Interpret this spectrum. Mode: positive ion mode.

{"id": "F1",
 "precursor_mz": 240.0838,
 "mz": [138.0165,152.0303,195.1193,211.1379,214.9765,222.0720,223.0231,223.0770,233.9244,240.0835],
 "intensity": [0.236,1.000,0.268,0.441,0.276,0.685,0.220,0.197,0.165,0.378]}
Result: Composition C9H15NNaO5+; not identified further. Another ion of the same compound would help confirm this. Eluted at 32 s.

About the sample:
Organism or sample type: Homo sapiens
Mass spectrometer: maXis
Material: urine
Clinical group: healthy
Dataset: DrugMetabolism
